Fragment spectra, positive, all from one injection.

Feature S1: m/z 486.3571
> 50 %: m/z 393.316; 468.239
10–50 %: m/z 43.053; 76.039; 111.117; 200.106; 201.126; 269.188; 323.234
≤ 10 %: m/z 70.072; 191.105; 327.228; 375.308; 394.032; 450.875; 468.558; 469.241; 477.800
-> Best ion formula, uncertain: C30H48NO4+. RT = 10.6 min

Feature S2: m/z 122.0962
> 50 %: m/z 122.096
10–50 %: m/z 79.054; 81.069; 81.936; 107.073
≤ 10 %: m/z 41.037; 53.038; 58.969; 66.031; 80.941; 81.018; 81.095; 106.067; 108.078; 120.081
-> Ion C8H12N+, likely [M+H]+ of C8H11N; structure open. Class: Pyridines and derivatives. A better scan would help confirm this. RT = 11.1 min.
Annotated peaks: 122.096 = C8H12N+ (precursor) | 107.073 = C7H9N+• | 81.069 = C6H9+ loss of C2H3N | 79.054 = C6H7+ loss of C2H5N | 53.038 = C4H5+ loss of C4H7N
Possible structures for C8H11N [M+H]+ (probability): 2,4,6-Trimethylpyridine, Cc1cc(C)nc(C)c1 (26%) | 2,3,6-trimethylpyridine, Cc1ccc(C)c(C)n1 (6%) | 2,3,5-Trimethylpyridine, Cc1cnc(C)c(C)c1 (4%) | none of these (64%)

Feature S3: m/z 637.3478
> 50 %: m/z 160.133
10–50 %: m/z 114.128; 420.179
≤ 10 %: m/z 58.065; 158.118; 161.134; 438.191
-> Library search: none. No formula scored well. Small ions: 160.133 C8H18NO2+, 158.118 C8H16NO2+, 114.128 C7H16N+. RT = 9.8 min

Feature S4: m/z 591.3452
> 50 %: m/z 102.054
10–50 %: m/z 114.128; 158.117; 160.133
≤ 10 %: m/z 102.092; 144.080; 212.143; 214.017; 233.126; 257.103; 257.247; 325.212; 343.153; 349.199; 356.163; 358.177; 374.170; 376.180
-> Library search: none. Tentative formulas, best first: C32H51N2O6S+, score 0.17. Small ions: 160.133 C8H18NO2+, 114.128 C7H16N+, 102.054 C4H8NO2+. RT = 13.2 min

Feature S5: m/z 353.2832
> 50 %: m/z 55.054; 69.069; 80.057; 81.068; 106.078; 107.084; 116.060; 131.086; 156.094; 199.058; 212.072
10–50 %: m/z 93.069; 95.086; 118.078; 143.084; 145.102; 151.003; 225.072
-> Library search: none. No formula scored well. Small ions: 131.086 C10H11+, 95.086 C7H11+, 93.069 C7H9+, 69.069 C5H9+, 55.054 C4H7+. RT = 12.0 min

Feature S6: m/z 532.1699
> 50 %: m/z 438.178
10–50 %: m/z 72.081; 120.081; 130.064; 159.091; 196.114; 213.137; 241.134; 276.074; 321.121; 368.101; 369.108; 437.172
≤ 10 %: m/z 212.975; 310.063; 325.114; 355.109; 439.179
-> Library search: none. No formula scored well. Small ions: 159.091 C10H11N2+, 120.081 C8H10N+, 72.081 C4H10N+. RT = 10.2 min

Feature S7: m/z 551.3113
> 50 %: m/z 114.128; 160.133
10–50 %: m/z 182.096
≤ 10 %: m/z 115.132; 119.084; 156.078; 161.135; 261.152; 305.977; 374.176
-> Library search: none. No formula scored well. Small ions: 160.133 C8H18NO2+, 114.128 C7H16N+. RT = 9.7 min

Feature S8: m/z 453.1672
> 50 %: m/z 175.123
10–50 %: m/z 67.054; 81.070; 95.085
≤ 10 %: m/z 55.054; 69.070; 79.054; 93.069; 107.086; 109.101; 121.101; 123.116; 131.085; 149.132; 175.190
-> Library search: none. No formula scored well. Small ions: 109.101 C8H13+, 95.085 C7H11+, 93.069 C7H9+, 81.070 C6H9+, 69.070 C5H9+, 67.054 C5H7+, 55.054 C4H7+. RT = 10.2 min

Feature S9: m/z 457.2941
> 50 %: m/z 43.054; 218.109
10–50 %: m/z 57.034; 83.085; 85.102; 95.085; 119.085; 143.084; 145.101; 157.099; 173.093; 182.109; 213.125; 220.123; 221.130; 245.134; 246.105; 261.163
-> Best ion formula, uncertain: C28H41O5+. RT = 10.5 min.
Annotated peaks: 218.109 = C17H14+• | 182.109 = C14H14+• | 145.101 = C11H13+ | 119.085 = C9H11+ | 95.085 = C7H11+ | 85.102 = C6H13+ | 83.085 = C6H11+ | 57.034 = C3H5O+ | 43.054 = C3H7+

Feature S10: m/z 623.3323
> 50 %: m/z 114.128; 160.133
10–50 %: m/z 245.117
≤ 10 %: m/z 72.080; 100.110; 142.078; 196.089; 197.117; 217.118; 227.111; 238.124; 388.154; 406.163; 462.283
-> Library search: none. No formula scored well. Small ions: 160.133 C8H18NO2+, 114.128 C7H16N+, 72.080 C4H10N+. RT = 9.8 min

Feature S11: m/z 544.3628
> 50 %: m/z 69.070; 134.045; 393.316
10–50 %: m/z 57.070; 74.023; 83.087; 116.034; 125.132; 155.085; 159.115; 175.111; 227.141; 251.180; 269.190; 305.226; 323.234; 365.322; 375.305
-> Best ion formula, uncertain: C32H50NO6+. RT = 10.5 min.
Annotated peaks: 393.316 = C28H41O+ loss of C4H9NO5 | 375.305 = C28H39+ loss of C4H11NO6 | 305.226 = C23H29+ | 269.190 = C19H25O+ | 175.111 = C12H15O+ | 155.085 = C12H11+ | 134.045 = C4H8NO4+ | 125.132 = C9H17+ | 116.034 = C4H6NO3+ | 74.023 = C2H4NO2+ | 69.070 = C5H9+ | 57.070 = C4H9+

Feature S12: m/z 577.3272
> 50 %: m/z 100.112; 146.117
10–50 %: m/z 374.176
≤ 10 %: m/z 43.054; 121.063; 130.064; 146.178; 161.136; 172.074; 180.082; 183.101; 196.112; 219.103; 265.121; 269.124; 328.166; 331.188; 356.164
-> Tentatively 14-(N,N-dimethyl-valyloxy)paspalinine, CC(C)C(C(=O)OC1CC2Cc3c([nH]c4ccccc34)C2(C)C2(C)CCC34OC(C(=O)C=C3C12O)C(C)(C)O4)N(C)C (C34H44N2O6, [M+H]+). RT = 9.5 min.
Annotated peaks: 374.176 = C24H24NO3+ | 356.164 = C24H22NO2+ | 265.121 = C18H17O2+ | 196.112 = C14H14N+ | 146.117 = C7H16NO2+ | 130.064 = C9H8N+ | 100.112 = C6H14N+
Possible structures for C34H44N2O6 [M+H]+ (probability): 14-(N,N-dimethyl-valyloxy)paspalinine, CC(C)C(C(=O)OC1CC2Cc3c([nH]c4ccccc34)C2(C)C2(C)CCC34OC(C(=O)C=C3C12O)C(C)(C)O4)N(C)C (52%) | none of these (48%)

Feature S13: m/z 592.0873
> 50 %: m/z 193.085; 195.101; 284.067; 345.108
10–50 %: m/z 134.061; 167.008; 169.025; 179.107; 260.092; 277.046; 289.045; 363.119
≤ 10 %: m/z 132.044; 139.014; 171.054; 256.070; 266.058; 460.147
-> [M+H]+ of C25H25N3O8S3; probably Leporizine A, CC1OC2=C(C(=O)C3(O)C(C2)N2C(=O)C45SSSC2(C(=O)N4C2Nc4ccccc4C2(O)C5O)C3O)C1(C)C or a near isomer. Class: Indoles and derivatives. A better scan would help confirm this. RT = 8.3 min.
Annotated peaks: 345.108 = C18H21N2OS2+ | 284.067 = C14H10N3O4+ | 266.058 = C11H12N3O3S+ | 256.070 = C13H10N3O3+ | 195.101 = C11H15O3+ | 193.085 = C11H13O3+ | 179.107 = C11H15O2+ | 171.054 = C10H7N2O+ | 169.025 = C6H5N2O4+ | 139.014 = C5H3N2O3+ | 134.061 = C8H8NO+ | 132.044 = C8H6NO+
Possible structures for C25H25N3O8S3 [M+H]+ (probability): Leporizine A, CC1OC2=C(C(=O)C3(O)C(C2)N2C(=O)C45SSSC2(C(=O)N4C2Nc4ccccc4C2(O)C5O)C3O)C1(C)C (72%) | none of these (28%)

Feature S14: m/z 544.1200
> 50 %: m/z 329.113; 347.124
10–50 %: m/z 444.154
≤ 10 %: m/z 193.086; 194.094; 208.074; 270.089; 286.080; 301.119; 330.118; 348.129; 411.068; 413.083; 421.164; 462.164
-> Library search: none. Tentative formulas, best first: C25H26N3O7S2+, score 0.17. RT = 8.5 min

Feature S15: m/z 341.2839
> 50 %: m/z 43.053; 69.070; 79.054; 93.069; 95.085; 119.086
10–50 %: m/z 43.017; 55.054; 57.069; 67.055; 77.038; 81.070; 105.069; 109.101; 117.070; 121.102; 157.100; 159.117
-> Best ion formula, uncertain: C24H37O+. A better scan would help confirm this. RT = 12.4 min.
Annotated peaks: 159.117 = C12H15+ loss of C12H22O | 157.100 = C12H13+ loss of C12H24O | 121.102 = C9H13+ | 119.086 = C9H11+ | 117.070 = C9H9+ | 109.101 = C8H13+ | 105.069 = C8H9+ | 95.085 = C7H11+ | 93.069 = C7H9+ | 81.070 = C6H9+ | 79.054 = C6H7+ | 77.038 = C6H5+ | 69.070 = C5H9+ | 67.055 = C5H7+ | 57.069 = C4H9+ | 55.054 = C4H7+ | 43.053 = C3H7+ | 43.017 = C2H3O+

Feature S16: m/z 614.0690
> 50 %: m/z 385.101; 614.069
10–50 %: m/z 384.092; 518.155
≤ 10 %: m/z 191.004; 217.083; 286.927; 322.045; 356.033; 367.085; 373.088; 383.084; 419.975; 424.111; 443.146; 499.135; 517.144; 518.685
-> Composition C25H25N3NaO8S3+; not identified further. Another ion of the same compound would help confirm this. RT = 8.2 min

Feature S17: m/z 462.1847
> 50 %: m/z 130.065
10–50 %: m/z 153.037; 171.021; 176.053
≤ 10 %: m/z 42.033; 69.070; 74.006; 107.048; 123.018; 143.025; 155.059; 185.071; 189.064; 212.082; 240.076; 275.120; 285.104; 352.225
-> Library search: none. No formula scored well. Small ions: 130.065 C9H8N+, 69.070 C5H9+. RT = 10.2 min

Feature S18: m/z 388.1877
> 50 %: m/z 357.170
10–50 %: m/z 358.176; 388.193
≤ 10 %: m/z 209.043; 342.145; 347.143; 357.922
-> Ion C23H27NNaO3+, likely [M+Na]+ of C23H27NO3; structure open. Another ion of the same compound would help confirm this. RT = 11.7 min.
Annotated peaks: 358.176 = C22H25NNaO2+ loss of CH2O | 357.170 = C22H24NNaO2+• | 342.145 = C21H21NNaO2+ loss of C2H6O

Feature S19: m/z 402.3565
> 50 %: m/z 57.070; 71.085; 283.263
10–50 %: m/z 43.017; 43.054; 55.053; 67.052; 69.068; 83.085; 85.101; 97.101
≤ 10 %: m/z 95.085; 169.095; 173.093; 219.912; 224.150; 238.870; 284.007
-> Best ion formula, uncertain: C23H48NO4+. RT = 10.6 min.
Annotated peaks: 283.263 = C18H35O2+ loss of C5H13NO2 | 97.101 = C7H13+ | 95.085 = C7H11+ | 85.101 = C6H13+ | 83.085 = C6H11+ | 71.085 = C5H11+ | 57.070 = C4H9+ | 43.054 = C3H7+ | 43.017 = C2H3O+

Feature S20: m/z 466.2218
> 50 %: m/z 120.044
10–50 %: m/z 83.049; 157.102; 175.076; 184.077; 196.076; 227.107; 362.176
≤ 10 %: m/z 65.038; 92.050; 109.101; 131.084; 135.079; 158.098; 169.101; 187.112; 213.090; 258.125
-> Best ion formula, uncertain: C27H32NO6+. RT = 8.2 min.
Annotated peaks: 362.176 = C23H24NO3+ loss of C4H8O3 | 227.107 = C15H15O2+ | 213.090 = C14H13O2+ | 196.076 = C13H10NO+ | 187.112 = C13H15O+ | 175.076 = C11H11O2+ | 169.101 = C13H13+ | 157.102 = C12H13+ | 131.084 = C10H11+ | 120.044 = C7H6NO+ | 109.101 = C8H13+ | 92.050 = C6H6N+ | 83.049 = C5H7O+ | 65.038 = C5H5+

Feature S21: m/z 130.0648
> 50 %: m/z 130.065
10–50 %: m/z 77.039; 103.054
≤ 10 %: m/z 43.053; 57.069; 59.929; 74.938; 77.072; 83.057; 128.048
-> Composition C9H8N+; not identified further. A better scan would help confirm this. RT = 11.7 min.
Annotated peaks: 130.065 = C9H8N+ (precursor) | 103.054 = C8H7+ loss of HCN | 77.039 = C6H5+ loss of C3H3N

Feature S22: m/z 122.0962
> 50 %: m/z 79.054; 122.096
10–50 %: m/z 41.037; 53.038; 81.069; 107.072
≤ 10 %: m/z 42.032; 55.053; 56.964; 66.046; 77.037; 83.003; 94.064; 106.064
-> Composition C8H12N+; not identified further. A better scan would help confirm this. RT = 13.0 min.
Annotated peaks: 122.096 = C8H12N+ (precursor) | 107.072 = C7H9N+• | 106.064 = C7H8N+ loss of CH4 | 79.054 = C6H7+ loss of C2H5N | 55.053 = C4H7+ loss of C4H5N | 53.038 = C4H5+ loss of C4H7N

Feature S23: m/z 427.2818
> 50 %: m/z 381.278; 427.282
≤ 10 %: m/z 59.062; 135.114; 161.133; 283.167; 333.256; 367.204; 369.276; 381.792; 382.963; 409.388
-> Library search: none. Tentative formulas, best first: C27H39O4+, score 0.28. RT = 12.5 min

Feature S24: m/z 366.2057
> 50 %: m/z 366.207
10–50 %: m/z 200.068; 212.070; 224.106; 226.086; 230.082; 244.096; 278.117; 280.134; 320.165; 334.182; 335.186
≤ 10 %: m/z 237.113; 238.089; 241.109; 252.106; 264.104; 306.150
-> Ion C23H28NO3+, likely [M+H]+ of C23H27NO3; structure open. RT = 11.7 min.
Annotated peaks: 366.207 = C23H28NO3+ (precursor) | 335.186 = C22H25NO2+• | 320.165 = C21H22NO2+ loss of C2H6O | 280.134 = C18H18NO2+ loss of C5H10O | 278.117 = C18H16NO2+ loss of C5H12O | 244.096 = C14H14NO3+ loss of C9H14 | 241.109 = C15H15NO2+• | 237.113 = C16H15NO+• | 226.086 = C14H12NO2+ loss of C9H16O | 224.106 = C15H14NO+ loss of C8H14O2 | 212.070 = C13H10NO2+ loss of C10H18O
Possible structures for C23H27NO3 [M+H]+ (probability): Leporin A, CC=CC1Oc2c(-c3ccccc3)cn(OC)c(=O)c2C2C(C)CCCC12 (31%) | CC=CC1Oc2c(-c3ccccc3)cn(OC)c(=O)c2C2CC(C)CCC12 (4%) | C=CC1(C)CC(C)=CC(C)C1c1c(O)c(-c2ccccc2)cn(OC)c1=O (in silico) (3%) | none of these (62%)

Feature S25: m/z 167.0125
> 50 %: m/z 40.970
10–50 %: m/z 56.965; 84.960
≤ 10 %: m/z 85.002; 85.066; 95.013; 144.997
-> Reads as inorganic or metal-containing ion. RT = 8.6 min

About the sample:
Sample origin: Aspergillus section Flavi
Instrument: Agilent Quadrupole Time-of-Flight LC/MS
Preparation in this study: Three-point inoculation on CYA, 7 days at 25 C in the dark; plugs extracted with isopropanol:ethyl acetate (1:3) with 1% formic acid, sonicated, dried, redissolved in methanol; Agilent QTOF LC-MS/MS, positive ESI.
Medium: Czapek yeast agar (CYA)
Extract: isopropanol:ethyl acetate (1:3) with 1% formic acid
Time: 7 days
Material: agar culture plugs
Study: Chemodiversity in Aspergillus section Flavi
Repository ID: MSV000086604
